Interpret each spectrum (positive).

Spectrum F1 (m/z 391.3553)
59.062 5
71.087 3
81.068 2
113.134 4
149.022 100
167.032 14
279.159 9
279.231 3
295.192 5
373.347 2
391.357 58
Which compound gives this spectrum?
Ion formula probably C21H47N2O4+. Another ion of the same compound would help confirm this. Retention 2.2 min.

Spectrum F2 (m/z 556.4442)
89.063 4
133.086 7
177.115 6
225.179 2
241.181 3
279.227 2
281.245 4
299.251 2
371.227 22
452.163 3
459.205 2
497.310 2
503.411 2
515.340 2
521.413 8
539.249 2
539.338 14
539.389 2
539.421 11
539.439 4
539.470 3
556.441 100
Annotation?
Ion formula probably C28H62NO9+. Retention 2.5 min.

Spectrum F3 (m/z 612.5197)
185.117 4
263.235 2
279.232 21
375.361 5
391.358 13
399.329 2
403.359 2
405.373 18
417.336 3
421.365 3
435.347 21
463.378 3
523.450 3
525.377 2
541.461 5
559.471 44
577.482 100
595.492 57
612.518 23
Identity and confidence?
Likely formula C36H66O6 ([M+NH4]+, ion C36H70NO6+). Retention 2.4 min.
Peak formulas, by exact mass: 612.518: C36H70NO6+ (precursor); 595.492: C36H67O6+ (NH3 lost); 577.482: C36H65O5+ (H2O + NH3 lost); 559.471: C36H63O4+ (2 H2O + NH3 lost); 541.461: C36H61O3+ (H9NO3 lost); 405.373: C27H49O2+; 391.358: C26H47O2+; 375.361: C26H47O+; 279.232: C18H31O2+

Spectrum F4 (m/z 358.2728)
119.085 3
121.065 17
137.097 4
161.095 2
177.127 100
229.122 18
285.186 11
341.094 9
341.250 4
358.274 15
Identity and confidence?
[M+NH4]+ of C23H32O2, probably 2,2`-Methylenebis(6-tert-butyl-p-cresol), Cc1cc(Cc2cc(C)cc(C(C)(C)C)c2O)c(O)c(C(C)(C)C)c1. Retention 2.7 min.
Candidates for C23H32O2 [M+NH4]+, with the chance of each: 2,2`-Methylenebis(6-tert-butyl-p-cresol), Cc1cc(Cc2cc(C)cc(C(C)(C)C)c2O)c(O)c(C(C)(C)C)c1 0.77; not listed 0.23
Peak formulas, by exact mass: 358.274: C23H36NO2+ (precursor); 341.250: C23H33O2+ (NH3 lost); 285.186: C19H25O2+ (piece *c1cc(C)cc(Cc2cc(C)cc(C(C)(C)C)c2O)c1O); 229.122: C15H17O2+; 177.127: C12H17O+ (piece *Cc1cc(C)cc(C(C)(C)C)c1O); 121.065: C8H9O+

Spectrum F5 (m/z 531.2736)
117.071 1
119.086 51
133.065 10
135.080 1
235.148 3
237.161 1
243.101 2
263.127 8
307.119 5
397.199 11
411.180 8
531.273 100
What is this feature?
Ion formula probably C33H39O6+. Another ion of the same compound would help confirm this. Retention 2.6 min.
Peak formulas, by exact mass: 531.273: C33H39O6+ (precursor); 411.180: C24H27O6+; 397.199: C24H29O5+; 307.119: C16H19O6+; 263.127: C15H19O4+; 235.148: C18H19+; 133.065: C9H9O+; 119.086: C9H11+

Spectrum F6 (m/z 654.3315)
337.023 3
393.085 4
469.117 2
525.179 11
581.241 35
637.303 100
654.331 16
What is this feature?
Ion formula probably C33H54NO8P2+. Retention 2.5 min.
Candidates for C33H50O8P2 [M+NH4]+, with the chance of each: CC(C)(C)c1ccc(OP2(=O)OCC3(CO2)COP(=O)(Oc2ccc(C(C)(C)C)cc2C(C)(C)C)OC3)c(C(C)(C)C)c1 0.36; not listed 0.64
Peak formulas, by exact mass: 654.331: C33H54NO8P2+ (precursor); 637.303: C33H51O8P2+ (NH3 lost); 581.241: C29H43O8P2+ (C4H11N lost); 525.179: C25H35O8P2+

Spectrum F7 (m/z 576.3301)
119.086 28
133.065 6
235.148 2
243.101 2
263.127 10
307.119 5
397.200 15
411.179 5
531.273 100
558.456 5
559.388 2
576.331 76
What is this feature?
Losses from the precursor: C2H7N to 531.273. Small ions: 119.086 C9H11+. Tentative formulas, best first: C28H51NO9P+ (score 0.31, explains 77%); C35H46NO6+ (score 0.15, explains 77%). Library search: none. Retention 2.5 min.

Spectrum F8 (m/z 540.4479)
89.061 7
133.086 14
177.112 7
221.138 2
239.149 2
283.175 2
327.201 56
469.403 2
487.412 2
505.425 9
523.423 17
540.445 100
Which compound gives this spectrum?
Likely formula C28H58O8 ([M+NH4]+, ion C28H62NO8+). Retention 2.4 min.
Candidates for C28H58O8 [M+NH4]+, with the chance of each: CCCCCCCCCCCCCCOCCOCCOCCOCCOCCOCCOCCO 0.26; CCCCCCCCCCCCC(C)OCCOCCOCCOCCOCCOCCOCCO (in silico) 0.06; not listed 0.68
Peak formulas, by exact mass: 540.445: C28H62NO8+ (precursor); 523.423: C28H59O8+ (NH3 lost); 327.201: C14H31O8+; 283.175: C12H27O7+

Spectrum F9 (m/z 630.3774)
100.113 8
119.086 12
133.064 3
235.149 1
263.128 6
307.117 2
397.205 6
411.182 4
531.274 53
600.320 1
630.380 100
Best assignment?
Small ions: 119.086 C9H11+, 100.113 C6H14N+. Tentative formulas, best first: C32H57NO9P+ (score 0.18, explains 96%). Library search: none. Retention 2.6 min.

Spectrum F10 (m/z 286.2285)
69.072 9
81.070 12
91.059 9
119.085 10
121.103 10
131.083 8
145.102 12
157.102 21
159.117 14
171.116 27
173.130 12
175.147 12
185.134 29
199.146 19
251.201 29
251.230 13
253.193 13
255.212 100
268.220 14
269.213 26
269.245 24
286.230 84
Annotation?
Small ions: 159.117 C12H15+, 157.102 C12H13+, 145.102 C11H13+, 81.070 C6H9+. No confident formula. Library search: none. Retention 2.5 min.

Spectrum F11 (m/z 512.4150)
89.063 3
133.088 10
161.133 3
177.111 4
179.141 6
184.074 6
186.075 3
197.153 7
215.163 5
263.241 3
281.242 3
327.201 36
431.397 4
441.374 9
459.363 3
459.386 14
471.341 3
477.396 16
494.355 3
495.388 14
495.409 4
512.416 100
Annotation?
Ion formula probably C26H58NO8+. This scan alone may not settle the call. Retention 2.4 min.
Peak formulas, by exact mass: 512.416: C26H58NO8+ (precursor); 495.388: C26H55O8+ (NH3 lost); 327.201: C14H31O8+; 215.163: C12H23O3+; 197.153: C12H21O2+; 177.111: C8H17O4+; 161.133: C12H17+

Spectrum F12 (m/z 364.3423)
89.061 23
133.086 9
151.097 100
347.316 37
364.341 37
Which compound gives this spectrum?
[M+NH4]+ of C20H42O4; probably 2-[2-(2-tetradecoxyethoxy)ethoxy]ethanol, CCCCCCCCCCCCCCOCCOCCOCCO or a near isomer. Retention 2.7 min.
Candidates for C20H42O4 [M+NH4]+, with the chance of each: 2-[2-(2-tetradecoxyethoxy)ethoxy]ethanol, CCCCCCCCCCCCCCOCCOCCOCCO 0.72; not listed 0.28
Peak formulas, by exact mass: 364.341: C20H46NO4+ (precursor); 347.316: C20H43O4+ (NH3 lost); 151.097: C6H15O4+

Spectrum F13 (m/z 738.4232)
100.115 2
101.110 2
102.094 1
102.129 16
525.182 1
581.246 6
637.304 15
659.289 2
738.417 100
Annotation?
Small ions: 102.129 C6H16N+. Tentative formulas, best first: C35H64NO15+ (score 0.10, explains 68%). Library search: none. Retention 2.6 min.

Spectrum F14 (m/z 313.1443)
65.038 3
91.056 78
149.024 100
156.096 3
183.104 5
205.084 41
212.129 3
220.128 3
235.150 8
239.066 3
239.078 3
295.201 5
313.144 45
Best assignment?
Ion formula probably C19H21O4+. This scan alone may not settle the call. Retention 2.4 min.

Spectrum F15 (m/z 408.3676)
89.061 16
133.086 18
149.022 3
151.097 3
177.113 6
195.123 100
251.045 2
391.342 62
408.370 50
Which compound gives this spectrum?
[M+NH4]+ of C22H46O5; a weak lead is 2-[2-[2-(2-tetradecoxyethoxy)ethoxy]ethoxy]ethanol, CCCCCCCCCCCCCCOCCOCCOCCOCCO or something close to it. Retention 2.5 min.
Candidates for C22H46O5 [M+NH4]+, with the chance of each: 2-[2-[2-(2-tetradecoxyethoxy)ethoxy]ethoxy]ethanol, CCCCCCCCCCCCCCOCCOCCOCCOCCO 0.51; not listed 0.49
Peak formulas, by exact mass: 408.370: C22H50NO5+ (precursor); 391.342: C22H47O5+ (NH3 lost); 195.123: C8H19O5+

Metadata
Organism: Homo sapiens
Study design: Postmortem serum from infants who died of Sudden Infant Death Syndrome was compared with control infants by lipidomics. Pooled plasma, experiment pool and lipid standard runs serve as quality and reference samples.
Run details: material: postmortem serum; method: positive mode; clinical group: Sudden Infant Death Syndrome
Project: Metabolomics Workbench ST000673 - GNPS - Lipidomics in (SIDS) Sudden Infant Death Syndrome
